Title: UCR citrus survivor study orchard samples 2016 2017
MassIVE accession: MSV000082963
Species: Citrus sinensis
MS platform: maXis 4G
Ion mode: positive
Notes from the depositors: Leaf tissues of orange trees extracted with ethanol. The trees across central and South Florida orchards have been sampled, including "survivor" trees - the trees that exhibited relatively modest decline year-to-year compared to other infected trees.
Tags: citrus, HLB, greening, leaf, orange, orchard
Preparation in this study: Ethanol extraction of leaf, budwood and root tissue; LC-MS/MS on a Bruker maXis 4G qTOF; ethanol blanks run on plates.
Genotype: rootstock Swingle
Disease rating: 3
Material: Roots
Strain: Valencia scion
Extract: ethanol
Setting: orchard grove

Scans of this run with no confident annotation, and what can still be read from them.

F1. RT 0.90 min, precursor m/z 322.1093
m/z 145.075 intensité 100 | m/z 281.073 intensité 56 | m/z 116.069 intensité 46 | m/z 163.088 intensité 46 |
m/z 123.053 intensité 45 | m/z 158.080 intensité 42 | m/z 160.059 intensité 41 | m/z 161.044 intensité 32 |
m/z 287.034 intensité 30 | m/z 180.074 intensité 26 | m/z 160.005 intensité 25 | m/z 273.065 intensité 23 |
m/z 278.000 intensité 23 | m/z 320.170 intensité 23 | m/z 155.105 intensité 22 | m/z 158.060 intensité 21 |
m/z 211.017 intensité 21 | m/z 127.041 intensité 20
Low-mass fragments fit 116.069 C5H10NO2+. Formula: undetermined. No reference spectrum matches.

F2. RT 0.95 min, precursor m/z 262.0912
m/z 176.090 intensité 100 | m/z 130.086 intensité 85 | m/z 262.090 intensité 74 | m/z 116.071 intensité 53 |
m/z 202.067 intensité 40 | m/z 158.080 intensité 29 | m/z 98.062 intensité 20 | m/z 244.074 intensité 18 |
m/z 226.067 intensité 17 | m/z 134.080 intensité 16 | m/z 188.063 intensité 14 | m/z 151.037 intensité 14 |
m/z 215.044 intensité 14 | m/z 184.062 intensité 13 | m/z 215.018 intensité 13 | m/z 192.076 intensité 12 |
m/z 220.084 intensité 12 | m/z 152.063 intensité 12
Tentative composition C10H16NO7+.
Structure candidates for C10H15NO7 [M+H]+, most likely first: 14% 2-(3-carboxypropanoylamino)hexanedioic acid, O=C(O)CCCC(NC(=O)CCC(=O)O)C(=O)O | 4% 5-acetamido-6-acetyl-2,4-dihydroxyoxane-2-carboxylic acid, CC(=O)NC1C(O)CC(O)(C(=O)O)OC1C(C)=O | 82% other
Assigned peaks: 262.090 = C10H16NO7+ precursor | 176.090 = C7H14NO4+ | 158.080 = C7H12NO3+ | 151.037 = C8H7O3+ | 134.080 = C5H12NO3+ | 130.086 = C6H12NO2+ | 116.071 = C5H10NO2+

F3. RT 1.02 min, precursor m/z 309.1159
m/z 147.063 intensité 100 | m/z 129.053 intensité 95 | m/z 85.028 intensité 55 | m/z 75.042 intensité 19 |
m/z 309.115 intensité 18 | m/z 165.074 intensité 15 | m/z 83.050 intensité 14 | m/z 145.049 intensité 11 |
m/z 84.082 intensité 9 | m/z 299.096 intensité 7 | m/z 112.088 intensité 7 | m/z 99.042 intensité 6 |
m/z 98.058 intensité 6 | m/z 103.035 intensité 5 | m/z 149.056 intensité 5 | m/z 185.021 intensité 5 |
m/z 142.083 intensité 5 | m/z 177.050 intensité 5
Ion C12H21O9+, likely [M+H]+ of C12H20O9; structure open.
Assigned peaks: 309.115 = C12H21O9+ precursor | 165.074 = C6H13O5+ | 147.063 = C6H11O4+ | 145.049 = C6H9O4+ | 129.053 = C6H9O3+ | 85.028 = C4H5O2+ | 75.042 = C3H7O2+
